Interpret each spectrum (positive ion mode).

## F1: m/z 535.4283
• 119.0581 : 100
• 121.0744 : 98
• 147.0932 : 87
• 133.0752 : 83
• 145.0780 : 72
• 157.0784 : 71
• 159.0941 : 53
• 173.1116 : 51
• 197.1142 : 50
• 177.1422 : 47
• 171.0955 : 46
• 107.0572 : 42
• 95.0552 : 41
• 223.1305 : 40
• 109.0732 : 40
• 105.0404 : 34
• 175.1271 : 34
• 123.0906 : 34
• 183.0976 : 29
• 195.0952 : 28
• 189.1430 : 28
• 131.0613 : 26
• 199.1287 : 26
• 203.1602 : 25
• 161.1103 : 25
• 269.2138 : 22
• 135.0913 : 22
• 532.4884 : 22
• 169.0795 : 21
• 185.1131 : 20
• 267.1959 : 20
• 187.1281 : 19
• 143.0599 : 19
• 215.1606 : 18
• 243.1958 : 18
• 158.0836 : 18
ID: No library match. No formula scored well. By mass alone: 143.0599 C9H7N2+, 135.0913 C8H11N2+. RT 7.5 min.

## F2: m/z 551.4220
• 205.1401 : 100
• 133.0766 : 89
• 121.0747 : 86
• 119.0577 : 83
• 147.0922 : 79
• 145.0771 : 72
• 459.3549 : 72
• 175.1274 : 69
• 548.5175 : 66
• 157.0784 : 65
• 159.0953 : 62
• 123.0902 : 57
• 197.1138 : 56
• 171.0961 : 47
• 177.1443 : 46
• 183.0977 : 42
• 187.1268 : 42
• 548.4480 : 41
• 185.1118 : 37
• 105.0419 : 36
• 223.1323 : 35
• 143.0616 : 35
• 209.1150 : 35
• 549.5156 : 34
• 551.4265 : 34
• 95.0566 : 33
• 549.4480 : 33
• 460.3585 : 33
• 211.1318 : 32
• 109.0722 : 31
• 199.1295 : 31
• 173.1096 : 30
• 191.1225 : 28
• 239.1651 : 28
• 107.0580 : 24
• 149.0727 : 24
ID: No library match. No formula scored well. By mass alone: 147.0922 C9H11N2+, 133.0766 C8H9N2+. RT 7.8 min.

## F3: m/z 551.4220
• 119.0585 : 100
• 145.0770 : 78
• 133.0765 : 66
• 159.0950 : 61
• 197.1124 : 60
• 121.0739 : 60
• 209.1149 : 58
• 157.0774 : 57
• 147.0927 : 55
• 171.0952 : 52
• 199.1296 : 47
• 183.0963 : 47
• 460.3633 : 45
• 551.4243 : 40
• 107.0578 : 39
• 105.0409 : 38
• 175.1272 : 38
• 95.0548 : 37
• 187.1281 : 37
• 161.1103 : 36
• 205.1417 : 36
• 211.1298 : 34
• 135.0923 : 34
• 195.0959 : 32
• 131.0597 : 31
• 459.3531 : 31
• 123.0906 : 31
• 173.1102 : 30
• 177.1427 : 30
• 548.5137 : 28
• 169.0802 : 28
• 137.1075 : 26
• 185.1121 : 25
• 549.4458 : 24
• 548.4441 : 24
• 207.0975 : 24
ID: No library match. No formula scored well. By mass alone: 137.1075 C8H13N2+, 135.0923 C8H11N2+, 133.0765 C8H9N2+. RT 7.4 min.

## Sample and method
Sample origin: Moorena bouillonii
Mass spectrometer: impact HD
Material: cyanobacterial biomass
Extract: dichloromethane-methanol (2:1)
Shrimp association: shrimp
Setting: Guam
Latitude and longitude as deposited: 13.45 N, 144.66 E
Title: Moorena bouillonii extracts
Repository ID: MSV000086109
